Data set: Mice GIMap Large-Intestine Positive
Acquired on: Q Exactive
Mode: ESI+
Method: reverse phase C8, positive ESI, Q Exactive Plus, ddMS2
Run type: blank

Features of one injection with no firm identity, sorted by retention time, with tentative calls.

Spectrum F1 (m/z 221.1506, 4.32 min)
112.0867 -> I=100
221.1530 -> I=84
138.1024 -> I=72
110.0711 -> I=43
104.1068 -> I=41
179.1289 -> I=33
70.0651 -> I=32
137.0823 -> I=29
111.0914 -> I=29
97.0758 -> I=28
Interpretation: Candidate ion formulas, none certain: C10H17N6+ (94% of fragment height). Assuming C10H17N6+: peaks explained: 179.1289 C9H15N4+, 138.1024 C7H12N3+, 137.0823 C6H9N4+, 112.0867 C5H10N3+, 111.0914 C6H11N2+, 110.0711 C5H8N3+, 97.0758 C5H9N2+, 70.0651 C4H8N+. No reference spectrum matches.

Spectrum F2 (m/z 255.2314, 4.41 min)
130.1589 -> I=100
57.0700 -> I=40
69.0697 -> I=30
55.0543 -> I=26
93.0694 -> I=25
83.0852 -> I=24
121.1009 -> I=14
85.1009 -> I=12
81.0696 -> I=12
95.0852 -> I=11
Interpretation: Low-mass fragments fit 95.0852 C7H11+, 85.1009 C6H13+, 83.0852 C6H11+, 81.0696 C6H9+, 69.0697 C5H9+, 57.0700 C4H9+, 55.0543 C4H7+. Formula: undetermined. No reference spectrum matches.

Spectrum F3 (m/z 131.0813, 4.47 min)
85.0477 -> I=100
95.0604 -> I=51 [C5H7N2+ loss of 2 H2O]
72.0809 -> I=31 [C4H10N+ loss of CHNO2]
84.0441 -> I=24 [C4H6NO+ loss of CH5NO]
73.0839 -> I=10
96.0679 -> I=8
85.0760 -> I=6 [C4H9N2+ loss of CH2O2]
56.0496 -> I=6 [C3H6N+ loss of C2H5NO2]
86.0962 -> I=6
98.0470 -> I=5
Interpretation: C5H11N2O2+; most likely C5H10N2O2 as [M+H]+. No structure assigned.

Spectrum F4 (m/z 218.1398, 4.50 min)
218.1395 -> I=100 [C11H16N5+ precursor]
136.0868 -> I=35 [C7H10N3+ loss of C4H6N2]
177.1123 -> I=31
180.0766 -> I=26
175.0976 -> I=26 [C9H11N4+ loss of C2H5N]
109.0758 -> I=23 [C6H9N2+]
134.0712 -> I=20 [C7H8N3+ loss of C4H8N2]
95.0602 -> I=19 [C5H7N2+]
97.0757 -> I=18 [C5H9N2+]
122.0713 -> I=17 [C6H8N3+ loss of C5H8N2]
Interpretation: Composition C11H16N5+; not identified further. This scan alone may not settle the call.

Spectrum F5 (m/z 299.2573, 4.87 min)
95.0854 -> I=100 [C7H11+]
81.0696 -> I=47 [C6H9+]
97.1012 -> I=46 [C7H13+]
151.0967 -> I=27
69.0698 -> I=26 [C5H9+]
119.0853 -> I=25 [C9H11+]
93.0699 -> I=25 [C7H9+]
57.0702 -> I=24 [C4H9+]
83.9691 -> I=24
122.0702 -> I=23
Interpretation: C18H35O3+; most likely C18H34O3 as [M+H]+. No structure assigned.

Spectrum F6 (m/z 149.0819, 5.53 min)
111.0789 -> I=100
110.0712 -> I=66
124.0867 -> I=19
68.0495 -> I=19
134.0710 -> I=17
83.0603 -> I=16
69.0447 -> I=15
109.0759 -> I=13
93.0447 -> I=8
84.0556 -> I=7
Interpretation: Best ion formula, uncertain: C7H9N4+.

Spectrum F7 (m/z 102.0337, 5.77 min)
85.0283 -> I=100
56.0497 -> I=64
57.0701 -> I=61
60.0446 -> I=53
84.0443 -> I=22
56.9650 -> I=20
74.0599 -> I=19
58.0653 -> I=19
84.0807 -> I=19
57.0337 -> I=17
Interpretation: Formula: undetermined. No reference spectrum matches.

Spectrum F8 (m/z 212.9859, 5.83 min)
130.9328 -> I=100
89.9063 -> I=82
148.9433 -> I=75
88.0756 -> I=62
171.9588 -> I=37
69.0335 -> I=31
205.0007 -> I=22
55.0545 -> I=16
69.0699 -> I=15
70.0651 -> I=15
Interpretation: Formula: undetermined. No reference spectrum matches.

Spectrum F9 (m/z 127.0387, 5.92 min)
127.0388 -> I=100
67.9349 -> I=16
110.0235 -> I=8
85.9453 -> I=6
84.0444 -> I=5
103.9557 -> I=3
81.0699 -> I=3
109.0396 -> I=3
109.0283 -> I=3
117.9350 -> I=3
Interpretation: Composition C6H7O3+; not identified further.

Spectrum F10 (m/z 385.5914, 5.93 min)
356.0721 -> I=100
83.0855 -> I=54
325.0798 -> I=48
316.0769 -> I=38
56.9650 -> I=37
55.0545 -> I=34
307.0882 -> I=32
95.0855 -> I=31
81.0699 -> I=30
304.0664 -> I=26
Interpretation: Low-mass fragments fit 95.0855 C7H11+, 83.0855 C6H11+, 81.0699 C6H9+, 55.0545 C4H7+. Formula: undetermined. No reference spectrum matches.

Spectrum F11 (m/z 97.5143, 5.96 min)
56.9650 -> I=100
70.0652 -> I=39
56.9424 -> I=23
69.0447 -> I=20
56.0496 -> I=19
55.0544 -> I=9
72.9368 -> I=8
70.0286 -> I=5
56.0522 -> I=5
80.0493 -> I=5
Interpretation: Formula: undetermined. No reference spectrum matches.

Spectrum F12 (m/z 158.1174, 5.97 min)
112.1119 -> I=100 [C7H14N+ loss of CH2O2]
86.0963 -> I=39 [C5H12N+ loss of C3H4O2]
56.0497 -> I=36 [C3H6N+]
158.1173 -> I=29 [C8H16NO2+ precursor]
115.9639 -> I=26
112.0756 -> I=24 [C6H10NO+ loss of C2H6O]
74.9375 -> I=22
102.0549 -> I=20 [C4H8NO2+ loss of C4H8]
69.0699 -> I=19 [C5H9+ loss of C3H7NO2]
70.0652 -> I=17 [C4H8N+ loss of C4H8O2]
Interpretation: C8H16NO2+; most likely C8H15NO2 as [M+H]+. No structure assigned.
Ranked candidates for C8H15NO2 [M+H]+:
  2-(ethenylamino)-4-methylpentanoic acid, C=CNC(CC(C)C)C(=O)O 0.12
  2-methyl-4-(2-methylpropyl)-1,3-oxazolidin-5-one, CC(C)CC1NC(C)OC1=O 0.04
  other 0.84

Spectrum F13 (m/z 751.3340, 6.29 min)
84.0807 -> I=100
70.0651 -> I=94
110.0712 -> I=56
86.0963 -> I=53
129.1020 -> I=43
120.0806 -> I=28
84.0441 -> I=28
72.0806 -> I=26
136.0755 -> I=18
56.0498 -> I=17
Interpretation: Low-mass fragments fit 136.0755 C8H10NO+, 129.1020 C6H13N2O+, 120.0806 C8H10N+, 110.0712 C5H8N3+, 86.0963 C5H12N+, 84.0807 C5H10N+, 84.0441 C4H6NO+, 72.0806 C4H10N+, 70.0651 C4H8N+, 56.0498 C3H6N+. Formula: undetermined. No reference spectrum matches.

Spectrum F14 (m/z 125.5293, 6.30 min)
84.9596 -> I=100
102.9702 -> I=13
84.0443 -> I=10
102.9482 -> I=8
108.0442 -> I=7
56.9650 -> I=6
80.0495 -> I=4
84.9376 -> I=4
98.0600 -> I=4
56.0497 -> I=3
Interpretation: Formula: undetermined. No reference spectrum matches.

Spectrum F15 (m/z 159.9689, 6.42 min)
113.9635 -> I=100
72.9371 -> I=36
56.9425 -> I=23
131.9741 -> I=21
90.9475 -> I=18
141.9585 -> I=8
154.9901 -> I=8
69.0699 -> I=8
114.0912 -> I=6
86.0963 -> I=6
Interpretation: Likely inorganic or metal-containing ion.

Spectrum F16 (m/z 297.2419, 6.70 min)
69.0699 -> I=100 [C5H9+]
81.0698 -> I=93 [C6H9+]
95.0854 -> I=90 [C7H11+]
57.0701 -> I=68 [C4H9+]
55.0545 -> I=63 [C4H7+]
279.2314 -> I=57 [C18H31O2+ loss of H2O]
67.0544 -> I=54 [C5H7+]
121.1012 -> I=52 [C9H13+]
93.0697 -> I=50 [C7H9+]
83.0856 -> I=46 [C6H11+]
Interpretation: Tentatively the lipid FA 18:1;O2 (C18H34O4, [M+H-H2O]+).

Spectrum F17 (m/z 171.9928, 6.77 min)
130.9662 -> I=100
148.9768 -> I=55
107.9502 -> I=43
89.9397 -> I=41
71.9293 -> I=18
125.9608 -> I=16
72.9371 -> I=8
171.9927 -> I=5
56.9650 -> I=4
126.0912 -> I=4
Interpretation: Likely inorganic or metal-containing ion.

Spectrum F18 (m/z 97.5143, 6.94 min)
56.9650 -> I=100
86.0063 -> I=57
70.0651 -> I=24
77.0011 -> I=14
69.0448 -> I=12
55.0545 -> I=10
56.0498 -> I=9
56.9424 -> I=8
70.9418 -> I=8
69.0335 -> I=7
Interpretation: Formula: undetermined. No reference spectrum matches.

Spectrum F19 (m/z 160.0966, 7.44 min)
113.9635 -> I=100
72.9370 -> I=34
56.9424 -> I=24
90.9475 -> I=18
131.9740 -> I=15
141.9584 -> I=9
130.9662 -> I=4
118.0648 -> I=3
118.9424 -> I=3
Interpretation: Best ion formula, uncertain: C7H14NO3+. This scan alone may not settle the call. Some main peaks are unassigned, so the spectrum may be mixed.

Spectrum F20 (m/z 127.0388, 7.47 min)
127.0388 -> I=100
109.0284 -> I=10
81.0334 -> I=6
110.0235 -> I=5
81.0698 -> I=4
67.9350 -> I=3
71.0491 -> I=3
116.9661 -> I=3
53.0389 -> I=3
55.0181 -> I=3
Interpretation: Composition C6H7O3+; not identified further.

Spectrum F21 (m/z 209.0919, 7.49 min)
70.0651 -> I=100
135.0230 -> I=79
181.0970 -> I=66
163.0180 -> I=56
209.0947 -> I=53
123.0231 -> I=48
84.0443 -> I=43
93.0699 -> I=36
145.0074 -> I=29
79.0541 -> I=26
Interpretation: Losses from the precursor: CO to 181.0970. Low-mass fragments fit 93.0699 C7H9+, 84.0443 C4H6NO+, 79.0541 C6H7+, 70.0651 C4H8N+. Formula: undetermined. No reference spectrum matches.

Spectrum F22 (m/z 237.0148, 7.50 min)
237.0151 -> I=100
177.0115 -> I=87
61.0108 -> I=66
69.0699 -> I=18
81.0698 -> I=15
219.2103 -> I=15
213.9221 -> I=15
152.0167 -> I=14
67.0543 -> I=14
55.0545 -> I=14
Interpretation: [M+H]+ of C10H8N2OS2; best candidate, uncertain: 2-(4,5-dihydro-1,3-thiazol-2-yl)-1,3-benzothiazol-6-ol, Oc1ccc2nc(C3=NCCS3)sc2c1.
